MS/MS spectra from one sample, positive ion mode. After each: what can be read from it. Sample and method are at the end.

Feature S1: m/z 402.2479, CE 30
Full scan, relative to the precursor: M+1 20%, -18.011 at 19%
intense: [72.8918,88.0763 [C4H10NO+],97.0654 [C6H9O+],114.0426,137.0964 [C9H13O+],169.0870 [C9H13O3+],181.0867 [C10H13O3+],219.2426,250.7779]
Identity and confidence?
Ion formula probably C20H36NO7+. A better scan would help confirm this. tR 609 s.
Chance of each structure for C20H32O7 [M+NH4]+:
  Botcinin E, CCCCC(O)C=CC(=O)OC1C(C)OC2(C)C(O)C(C)C(=O)OC2C1C: 15%
  other: 85%

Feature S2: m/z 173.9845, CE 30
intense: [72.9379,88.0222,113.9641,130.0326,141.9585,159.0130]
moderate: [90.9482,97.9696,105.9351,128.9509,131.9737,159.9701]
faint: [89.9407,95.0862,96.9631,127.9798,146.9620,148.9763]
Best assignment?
Likely inorganic or metal-containing ion. tR 609 s.

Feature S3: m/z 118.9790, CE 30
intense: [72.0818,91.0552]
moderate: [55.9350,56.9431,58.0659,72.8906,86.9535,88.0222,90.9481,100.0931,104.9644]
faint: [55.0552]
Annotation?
Likely inorganic or metal-containing ion. A better scan would help confirm this. tR 610 s.

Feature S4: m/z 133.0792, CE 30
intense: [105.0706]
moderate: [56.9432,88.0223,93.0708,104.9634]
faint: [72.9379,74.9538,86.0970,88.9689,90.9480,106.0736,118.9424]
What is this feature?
Ion formula probably C5H13N2S+. Much of the strong signal is not assigned to this ion. tR 610 s.

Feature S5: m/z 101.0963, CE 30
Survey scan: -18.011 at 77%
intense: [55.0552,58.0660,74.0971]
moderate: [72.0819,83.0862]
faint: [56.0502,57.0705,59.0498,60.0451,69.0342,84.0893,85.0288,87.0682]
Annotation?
Ion formula C6H13O+; adduct and structure open. Another ion of the same compound would help confirm this. tR 610 s.

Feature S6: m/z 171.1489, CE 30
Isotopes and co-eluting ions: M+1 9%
intense: [89.0716 [C3H9N2O+ loss of C6H10],171.1493 [precursor]]
moderate: [72.0452 [C3H6NO+ loss of C6H13N]]
faint: [83.0862 [C6H11+ loss of C3H8N2O],157.0177]
Annotation?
[M+H]+ of C9H18N2O; best candidate, uncertain: 3-Cyclohexyl-1,1-dimethylurea, CN(C)C(=O)NC1CCCCC1. tR 611 s.
Chance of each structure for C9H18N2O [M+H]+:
  3-Cyclohexyl-1,1-dimethylurea, CN(C)C(=O)NC1CCCCC1: 66%
  other: 34%

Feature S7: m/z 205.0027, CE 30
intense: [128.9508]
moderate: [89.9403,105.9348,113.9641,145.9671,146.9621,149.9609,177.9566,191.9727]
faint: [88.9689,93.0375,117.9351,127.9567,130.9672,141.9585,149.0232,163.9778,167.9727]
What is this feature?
Likely inorganic or metal-containing ion. tR 611 s.

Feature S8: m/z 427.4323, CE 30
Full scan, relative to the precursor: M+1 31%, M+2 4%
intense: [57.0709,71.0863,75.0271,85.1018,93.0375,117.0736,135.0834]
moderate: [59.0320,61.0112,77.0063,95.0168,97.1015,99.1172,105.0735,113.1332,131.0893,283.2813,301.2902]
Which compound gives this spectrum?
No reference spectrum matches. No formula scored well. By mass alone: 113.1332 C8H17+, 99.1172 C7H15+, 97.1015 C7H13+, 85.1018 C6H13+, 71.0863 C5H11+. tR 611 s.

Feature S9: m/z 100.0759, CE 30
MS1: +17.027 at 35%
intense: [100.0760 [precursor]]
moderate: [55.0553 [C4H7+ loss of CH3NO],83.0862]
faint: [56.0502 [C3H6N+ loss of C2H4O],58.0296 [C2H4NO+ loss of C3H6],59.0502 [C3H7O+ loss of C2H3N],69.0343 [C4H5O+ loss of CH5N],71.0499 [C4H7O+ loss of CH3N],72.0452 [C3H6NO+ loss of C2H4],82.0656 [C5H8N+ loss of H2O],98.0607]
Annotation?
Ion formula probably C5H10NO+. tR 612 s.

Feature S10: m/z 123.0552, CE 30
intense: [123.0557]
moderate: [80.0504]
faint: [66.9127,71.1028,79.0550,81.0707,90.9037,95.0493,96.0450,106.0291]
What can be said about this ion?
[M+H]+ of C6H6N2O; probably Nicotinamide, NC(=O)c1cccnc1 or a near isomer. tR 612 s.

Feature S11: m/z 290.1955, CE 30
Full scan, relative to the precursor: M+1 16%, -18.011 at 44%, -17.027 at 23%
intense: [58.0659 [C3H8N+],101.0603 [C5H9O2+ loss of C9H19NO3],116.0710 [C5H10NO2+ loss of C9H18O3],140.1425,169.0870]
moderate: [70.0662 [C4H8N+],76.0728,111.0455,113.0602 [C6H9O2+ loss of C8H19NO3],115.0764 [C6H11O2+ loss of C8H17NO3],119.0853 [C9H11+ loss of C5H17NO5],127.0759 [C7H11O2+ loss of C7H17NO3],227.1280 [C12H19O4+ loss of C2H9NO]]
What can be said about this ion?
Ion formula probably C14H28NO5+. tR 612 s.

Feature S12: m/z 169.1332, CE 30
intense: [109.1013 [C8H13+ loss of CH4N2O],126.1273 [C8H16N+ loss of HNCO],169.1328 [precursor]]
moderate: [73.0402 [C2H5N2O+ loss of C7H12],81.0707 [C6H9+ loss of C3H8N2O],108.9599,123.0803 [C8H11O+ loss of CH6N2]]
faint: [61.0407,67.0551 [C5H7+ loss of C4H10N2O],92.0505,93.0576,97.1017,99.0555,110.1047,151.1119]
Annotation?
Ion C9H17N2O+, likely [M+H]+ of C9H16N2O; structure open. tR 613 s.

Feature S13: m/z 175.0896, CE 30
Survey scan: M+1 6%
intense: [88.0222 [C3H6NS+ loss of C4H9NO],130.0326 [C5H8NOS+ loss of C2H7N]]
moderate: [114.9572,117.9801,175.0896 [precursor]]
faint: [72.9379,98.9602,113.9642,115.9642,116.9728,132.9673,161.0091]
Annotation?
Ion C7H15N2OS+, likely [M+H]+ of C7H14N2OS; structure open. tR 613 s.
Chance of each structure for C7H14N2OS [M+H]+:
  N,N-dimethylmorpholine-4-carbothioamide, CN(C)C(=S)N1CCOCC1: 37%
  other: 63%

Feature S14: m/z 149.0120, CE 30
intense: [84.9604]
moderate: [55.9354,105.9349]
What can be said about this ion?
Likely inorganic or metal-containing ion. A better scan would help confirm this. tR 614 s.

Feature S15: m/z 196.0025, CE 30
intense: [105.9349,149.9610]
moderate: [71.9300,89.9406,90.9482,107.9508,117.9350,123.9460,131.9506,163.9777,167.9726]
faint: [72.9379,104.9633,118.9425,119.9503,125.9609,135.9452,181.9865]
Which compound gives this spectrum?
Likely inorganic or metal-containing ion. tR 614 s.

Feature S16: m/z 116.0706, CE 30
intense: [70.0657 [C4H8N+ loss of CH2O2],72.0451 [C3H6NO+ loss of C2H4O],84.9605,88.0762 [C4H10NO+ loss of CO],116.0709 [precursor]]
moderate: [56.0502 [C3H6N+ loss of C2H4O2],84.0454 [C4H6NO+ loss of CH4O]]
faint: [71.0863,102.9707]
What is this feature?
Ion C5H10NO2+, likely [M+H]+ of C5H9NO2; structure open. tR 614 s.

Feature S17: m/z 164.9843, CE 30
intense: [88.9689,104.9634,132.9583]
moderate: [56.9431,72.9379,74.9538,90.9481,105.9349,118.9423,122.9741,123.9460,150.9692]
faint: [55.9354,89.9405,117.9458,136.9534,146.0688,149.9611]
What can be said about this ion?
Likely inorganic or metal-containing ion. tR 614 s.

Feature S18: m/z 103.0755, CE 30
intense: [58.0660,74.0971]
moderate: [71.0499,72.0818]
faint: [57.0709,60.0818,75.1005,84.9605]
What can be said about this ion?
Ion formula probably C5H11O2+. tR 615 s.

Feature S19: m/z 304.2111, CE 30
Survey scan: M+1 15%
intense: [58.0659 [C3H8N+],69.0707 [C5H9+],95.0863 [C7H11+],97.0654 [C6H9O+],111.1165 [C8H15+ loss of C7H15NO5],113.0602 [C6H9O2+ loss of C9H21NO3],167.1068 [C10H15O2+ loss of C5H15NO3],169.0849,194.1768,209.1203,251.1286]
Best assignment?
Ion formula probably C15H30NO5+. tR 615 s.

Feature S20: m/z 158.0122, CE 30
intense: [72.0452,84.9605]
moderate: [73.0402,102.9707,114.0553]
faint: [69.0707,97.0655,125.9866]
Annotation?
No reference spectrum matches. No formula scored well. tR 615 s.

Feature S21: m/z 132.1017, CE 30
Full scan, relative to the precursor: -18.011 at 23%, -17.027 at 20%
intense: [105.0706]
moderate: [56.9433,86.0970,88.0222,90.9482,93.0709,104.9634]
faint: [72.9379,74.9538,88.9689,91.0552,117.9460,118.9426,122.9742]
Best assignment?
Ion formula C6H14NO2+; adduct and structure open. Much of the strong signal is not assigned to this ion. tR 616 s.

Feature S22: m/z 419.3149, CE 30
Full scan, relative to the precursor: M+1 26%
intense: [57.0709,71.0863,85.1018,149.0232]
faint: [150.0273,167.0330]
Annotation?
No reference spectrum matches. No formula scored well. By mass alone: 85.1018 C6H13+, 71.0863 C5H11+. tR 617 s.

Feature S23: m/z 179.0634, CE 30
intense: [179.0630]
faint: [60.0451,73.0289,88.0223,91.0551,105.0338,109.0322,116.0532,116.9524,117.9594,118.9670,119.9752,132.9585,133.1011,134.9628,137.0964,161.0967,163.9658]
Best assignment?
Likely inorganic or metal-containing ion. A better scan would help confirm this. tR 617 s.

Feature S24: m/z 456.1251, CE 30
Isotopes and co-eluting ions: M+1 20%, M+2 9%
intense: [160.0428 [C6H10NO2S+],176.0714 [C10H10NO2+]]
moderate: [120.0810 [C8H10N+],122.0276 [C3H8NO2S+],148.0751,217.0636,220.0422]
faint: [114.0376 [C5H8NS+],116.0710,161.0385,184.0723,279.0826,335.1086]
Best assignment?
[M+H]+ of C19H25N3O6S2; a weak lead is benzylpenicilloyl-cysteine, CC1(C)SC(C(NC(=O)Cc2ccccc2)C(=O)NC(CS)C(=O)O)NC1C(=O)O or something close to it. Class: Carboxylic acids and derivatives. tR 617 s.
Chance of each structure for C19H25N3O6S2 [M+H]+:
  benzylpenicilloyl-cysteine, CC1(C)SC(C(NC(=O)Cc2ccccc2)C(=O)NC(CS)C(=O)O)NC1C(=O)O: 61%
  other: 39%

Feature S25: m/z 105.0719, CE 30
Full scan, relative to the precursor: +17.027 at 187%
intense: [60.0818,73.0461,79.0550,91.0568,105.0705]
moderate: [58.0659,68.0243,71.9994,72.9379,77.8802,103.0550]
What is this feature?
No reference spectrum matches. No formula scored well. Precursor loses CH4O to 73.0461. By mass alone: 103.0550 C8H7+, 79.0550 C6H7+. tR 617 s.

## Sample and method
Organism: Homo sapiens
MS platform: Agilent 6545 QTOF
Strain: MDA-MB-231
Genotype: control (empty vector)
Material: breast cancer cells
Extract: 80% methanol
Run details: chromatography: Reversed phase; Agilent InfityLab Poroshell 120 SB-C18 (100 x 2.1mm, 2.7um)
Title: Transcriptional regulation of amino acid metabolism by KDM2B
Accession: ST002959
